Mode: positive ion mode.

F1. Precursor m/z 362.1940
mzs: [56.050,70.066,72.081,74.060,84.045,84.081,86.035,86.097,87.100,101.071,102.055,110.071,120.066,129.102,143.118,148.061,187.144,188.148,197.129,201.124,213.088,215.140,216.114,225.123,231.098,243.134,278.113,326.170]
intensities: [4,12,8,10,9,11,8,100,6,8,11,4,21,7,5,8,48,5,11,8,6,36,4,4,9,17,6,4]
label: [null,"C4H8N+","C4H10N+","C3H8NO+","C4H6NO+","C5H10N+",null,"C5H12N+",null,"C4H9N2O+","C4H8NO2+",null,"C4H10NO3+","C6H13N2O+","C7H15N2O+","C5H10NO4+","C9H19N2O2+",null,"C10H17N2O2+","C9H17N2O3+","C9H13N2O4+","C10H19N2O3+","C12H14N3O+",null,"C9H15N2O5+","C11H19N2O4+","C13H16N3O4+","C15H24N3O5+"]
Tentatively Leu-Thr-Glu, CC(C)CC(N)C(=O)NC(C(=O)NC(CCC(=O)O)C(=O)O)C(C)O or a related isomer (C15H27N3O7, [M+H]+). Class: Polypeptides. Retention 0.6 min.
Ranked candidates for C15H27N3O7 [M+H]+: Leu-Glu-Thr, CC(C)CC(N)C(=O)NC(CCC(=O)O)C(=O)NC(C(=O)O)C(C)O, p=0.09; Ile-Glu-Thr, CCC(C)C(N)C(=O)NC(CCC(=O)O)C(=O)NC(C(=O)O)C(C)O, p=0.05; Leu-Thr-Glu, CC(C)CC(N)C(=O)NC(C(=O)NC(CCC(=O)O)C(=O)O)C(C)O, p=0.04; other, p=0.82

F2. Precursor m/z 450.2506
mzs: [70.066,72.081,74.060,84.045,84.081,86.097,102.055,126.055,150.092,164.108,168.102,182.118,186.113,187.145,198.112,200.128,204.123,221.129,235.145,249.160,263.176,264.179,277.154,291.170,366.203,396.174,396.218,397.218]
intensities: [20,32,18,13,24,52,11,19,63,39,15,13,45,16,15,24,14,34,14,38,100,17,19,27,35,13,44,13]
Losses from the precursor: 3 H2O to 396.218. Fragments with one fitting formula: 164.108 C10H14NO+, 102.055 C4H8NO2+, 86.097 C5H12N+, 84.081 C5H10N+, 84.045 C4H6NO+, 74.060 C3H8NO+, 72.081 C4H10N+, 70.066 C4H8N+. No confident formula. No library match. Retention 0.6 min.

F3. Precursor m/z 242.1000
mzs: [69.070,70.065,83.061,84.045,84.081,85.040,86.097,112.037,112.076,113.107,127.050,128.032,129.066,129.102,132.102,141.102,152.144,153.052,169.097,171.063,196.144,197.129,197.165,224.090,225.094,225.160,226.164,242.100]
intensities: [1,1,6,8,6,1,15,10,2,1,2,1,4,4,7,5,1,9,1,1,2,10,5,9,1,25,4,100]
label: [null,"C4H8N+",null,"C4H6NO+","C5H10N+",null,"C5H12N+","C3H7NNaO2+","C6H10NO+",null,null,null,null,null,"C6H14NO2+",null,null,"C6H10NaO3+",null,null,null,null,null,"C9H15NNaO4+",null,null,null,"C9H17NNaO5+ precursor"]
Composition C9H17NNaO5+; not identified further. Retention 0.6 min.

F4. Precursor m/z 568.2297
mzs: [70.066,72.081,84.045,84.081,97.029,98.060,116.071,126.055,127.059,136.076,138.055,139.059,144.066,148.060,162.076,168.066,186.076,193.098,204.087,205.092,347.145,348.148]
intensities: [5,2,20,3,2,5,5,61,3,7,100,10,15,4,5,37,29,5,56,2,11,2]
Fragments with one fitting formula: 144.066 C6H10NO3+, 84.045 C4H6NO+, 70.066 C4H8N+. No confident formula. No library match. Retention 0.6 min.

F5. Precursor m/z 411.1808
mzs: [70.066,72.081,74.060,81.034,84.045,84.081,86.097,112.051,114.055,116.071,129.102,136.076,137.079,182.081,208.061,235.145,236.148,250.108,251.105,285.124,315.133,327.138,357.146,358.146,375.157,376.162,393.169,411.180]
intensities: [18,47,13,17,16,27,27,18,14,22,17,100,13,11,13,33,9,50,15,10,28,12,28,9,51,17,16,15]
Fragments with one fitting formula: 116.071 C5H10NO2+, 114.055 C5H8NO2+, 112.051 C4H6N3O+, 86.097 C5H12N+, 84.081 C5H10N+, 84.045 C4H6NO+, 74.060 C3H8NO+, 72.081 C4H10N+, 70.066 C4H8N+. No confident formula. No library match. Retention 0.6 min.

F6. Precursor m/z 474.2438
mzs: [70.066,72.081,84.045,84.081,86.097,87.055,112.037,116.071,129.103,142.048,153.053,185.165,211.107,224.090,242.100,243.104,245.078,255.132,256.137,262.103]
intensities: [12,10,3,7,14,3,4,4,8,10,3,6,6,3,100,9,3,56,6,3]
Fragments with one fitting formula: 129.103 C6H13N2O+, 86.097 C5H12N+, 84.081 C5H10N+, 72.081 C4H10N+, 70.066 C4H8N+. No confident formula. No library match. Retention 0.6 min.

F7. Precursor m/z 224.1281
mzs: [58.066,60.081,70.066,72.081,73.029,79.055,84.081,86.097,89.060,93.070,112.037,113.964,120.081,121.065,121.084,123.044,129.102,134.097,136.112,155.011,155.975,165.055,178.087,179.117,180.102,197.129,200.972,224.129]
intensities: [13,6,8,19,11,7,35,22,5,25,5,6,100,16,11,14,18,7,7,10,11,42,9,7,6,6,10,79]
label: ["C3H8N+","C3H10N+","C4H8N+","C4H10N+","C3H5O2+","C6H7+","C5H10N+","C5H12N+",null,"C7H9+",null,null,"C8H10N+","C8H9O+",null,"C7H7O2+",null,"C9H12N+","C9H14N+",null,null,"C9H9O3+","C10H12NO2+",null,"C10H14NO2+",null,null,"C12H18NO3+ precursor"]
Ion formula probably C12H18NO3+. Retention 0.6 min.

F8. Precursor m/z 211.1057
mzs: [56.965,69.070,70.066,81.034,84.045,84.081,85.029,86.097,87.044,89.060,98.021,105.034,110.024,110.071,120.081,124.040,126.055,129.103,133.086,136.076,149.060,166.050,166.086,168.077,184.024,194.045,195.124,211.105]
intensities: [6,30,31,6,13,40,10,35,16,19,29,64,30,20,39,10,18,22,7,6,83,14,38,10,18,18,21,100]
label: [null,"C5H9+","C4H8N+","C5H5O+","C4H6NO+","C5H10N+","C4H5O2+","C5H12N+","C4H7O2+","C4H9O2+","C2H5NNaO2+","C7H5O+","C5H4NO2+",null,"C8H10N+","C6H6NO2+","C6H8NO2+","C6H13N2O+","C6H13O3+","C8H10NO+",null,null,null,null,null,null,null,"C8H16N2NaO3+ precursor"]
Likely formula C8H16N2O3 ([M+Na]+, ion C8H16N2NaO3+). This scan alone may not settle the call. Retention 0.7 min.

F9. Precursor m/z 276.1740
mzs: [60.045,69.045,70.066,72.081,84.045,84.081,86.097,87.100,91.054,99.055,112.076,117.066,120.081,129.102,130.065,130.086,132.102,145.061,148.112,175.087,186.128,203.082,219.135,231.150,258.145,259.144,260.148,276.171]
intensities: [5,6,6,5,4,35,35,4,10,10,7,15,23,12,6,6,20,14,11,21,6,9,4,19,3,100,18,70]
Fragments with one fitting formula: 148.112 C10H14N+, 130.065 C9H8N+, 120.081 C8H10N+, 117.066 C4H9N2O2+, 99.055 C4H7N2O+, 91.054 C7H7+, 86.097 C5H12N+, 84.081 C5H10N+, 70.066 C4H8N+, 69.045 C3H5N2+. No confident formula. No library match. Retention 0.7 min.

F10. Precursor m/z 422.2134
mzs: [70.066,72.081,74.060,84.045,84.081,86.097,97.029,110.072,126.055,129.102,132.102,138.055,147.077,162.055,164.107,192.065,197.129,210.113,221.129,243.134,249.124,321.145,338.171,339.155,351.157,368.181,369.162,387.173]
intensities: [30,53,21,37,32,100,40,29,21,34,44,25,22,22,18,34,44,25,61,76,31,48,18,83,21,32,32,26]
Losses from the precursor: 3 H2O to 368.181. Ranked ion formulas (unconfirmed): C17H32N3O9+ (88% of fragment height); C21H32N3O4S+ (95% of fragment height). Under C17H32N3O9+: fragments: 368.181 C17H26N3O6+, 351.157 C17H23N2O6+, 339.155 C16H23N2O6+, 338.171 C16H24N3O5+, 321.145 C16H21N2O5+, 243.134 C11H19N2O4+, 221.129 C12H17N2O2+, 210.113 C11H16NO3+, 197.129 C10H17N2O2+, 192.065 C10H10NO3+, 164.107 C10H14NO+, 162.055 C9H8NO2+, 147.077 C5H11N2O3+, 138.055 C7H8NO2+, 132.102 C6H14NO2+, 129.102 C6H13N2O+, 126.055 C6H8NO2+, 110.072 C5H8N3+, 97.029 C5H5O2+, 86.097 C5H12N+, 84.081 C5H10N+, 84.045 C4H6NO+, 74.060 C3H8NO+, 72.081 C4H10N+, 70.066 C4H8N+. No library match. Retention 0.7 min.

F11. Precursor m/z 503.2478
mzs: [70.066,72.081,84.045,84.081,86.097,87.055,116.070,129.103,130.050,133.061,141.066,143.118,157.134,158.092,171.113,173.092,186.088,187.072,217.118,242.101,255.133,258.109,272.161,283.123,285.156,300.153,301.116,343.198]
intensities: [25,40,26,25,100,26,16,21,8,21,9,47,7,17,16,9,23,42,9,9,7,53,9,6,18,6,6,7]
label: ["C4H8N+","C4H10N+","C4H6NO+","C5H10N+","C5H12N+","C3H7N2O+","C5H10NO2+","C6H13N2O+","C5H8NO3+","C4H9N2O3+","C6H9N2O2+","C7H15N2O+","C8H17N2O+","C6H12N3O2+","C8H15N2O2+","C7H13N2O3+","C7H12N3O3+",null,"C9H17N2O4+",null,null,"C10H16N3O5+","C12H22N3O4+",null,null,null,"C11H17N4O6+",null]
Likely formula C20H34N6O9 ([M+H]+, ion C20H35N6O9+). This scan alone may not settle the call. Retention 0.7 min.

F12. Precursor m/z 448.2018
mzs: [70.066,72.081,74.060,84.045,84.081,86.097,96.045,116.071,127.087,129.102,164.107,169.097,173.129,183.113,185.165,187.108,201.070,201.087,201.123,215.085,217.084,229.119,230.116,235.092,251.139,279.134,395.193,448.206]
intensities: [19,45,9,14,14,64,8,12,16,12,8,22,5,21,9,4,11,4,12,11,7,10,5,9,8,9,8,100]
Fragments with one fitting formula: 127.087 C6H11N2O+, 116.071 C5H10NO2+, 86.097 C5H12N+, 84.081 C5H10N+, 84.045 C4H6NO+, 74.060 C3H8NO+, 72.081 C4H10N+, 70.066 C4H8N+. Ranked ion formulas (unconfirmed): C21H30N5O4S+ (96% of fragment height). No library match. Retention 0.7 min.

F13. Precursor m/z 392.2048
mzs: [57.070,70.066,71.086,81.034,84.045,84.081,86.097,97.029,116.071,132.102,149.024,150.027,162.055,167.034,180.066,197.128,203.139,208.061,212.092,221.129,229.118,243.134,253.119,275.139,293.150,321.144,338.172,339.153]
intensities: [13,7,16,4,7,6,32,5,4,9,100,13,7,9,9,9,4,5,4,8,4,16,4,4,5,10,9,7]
Fragments with one fitting formula: 132.102 C6H14NO2+, 97.029 C5H5O2+, 86.097 C5H12N+, 84.081 C5H10N+, 84.045 C4H6NO+, 71.086 C5H11+, 70.066 C4H8N+, 57.070 C4H9+. No confident formula. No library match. Retention 0.7 min.

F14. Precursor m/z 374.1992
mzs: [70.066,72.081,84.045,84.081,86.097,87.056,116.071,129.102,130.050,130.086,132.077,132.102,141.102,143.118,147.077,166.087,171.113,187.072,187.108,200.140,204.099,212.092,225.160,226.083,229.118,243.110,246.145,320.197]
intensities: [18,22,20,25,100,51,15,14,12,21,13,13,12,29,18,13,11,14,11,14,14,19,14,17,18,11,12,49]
Fragments with one fitting formula: 130.050 C5H8NO3+, 116.071 C5H10NO2+, 87.056 C3H7N2O+, 86.097 C5H12N+, 84.081 C5H10N+, 84.045 C4H6NO+, 72.081 C4H10N+, 70.066 C4H8N+. No confident formula. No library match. Retention 0.7 min.

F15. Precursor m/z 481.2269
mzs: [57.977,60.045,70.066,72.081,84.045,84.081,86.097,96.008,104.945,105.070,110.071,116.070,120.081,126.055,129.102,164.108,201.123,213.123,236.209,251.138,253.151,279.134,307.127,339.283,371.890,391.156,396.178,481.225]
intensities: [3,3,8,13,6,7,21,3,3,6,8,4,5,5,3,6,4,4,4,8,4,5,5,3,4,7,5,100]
label: [null,"C2H6NO+","C4H8N+","C4H10N+","C4H6NO+","C5H10N+","C5H12N+","C4H2NO2+",null,"C8H9+","C5H8N3+","C5H10NO2+","C8H10N+","C6H8NO2+","C6H13N2O+","C10H14NO+","C9H17N2O3+","C10H17N2O3+","C12H27N3Na+",null,"C8H21N4O5+",null,null,null,null,null,"C18H26N3O7+","C20H34N4NaO8+ precursor"]
Likely formula C20H34N4O8 ([M+Na]+, ion C20H34N4NaO8+). This ion alone may not settle the call. Retention 0.7 min.

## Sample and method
Organism or sample type: Mus musculus
Acquired on: Q Exactive
Preparation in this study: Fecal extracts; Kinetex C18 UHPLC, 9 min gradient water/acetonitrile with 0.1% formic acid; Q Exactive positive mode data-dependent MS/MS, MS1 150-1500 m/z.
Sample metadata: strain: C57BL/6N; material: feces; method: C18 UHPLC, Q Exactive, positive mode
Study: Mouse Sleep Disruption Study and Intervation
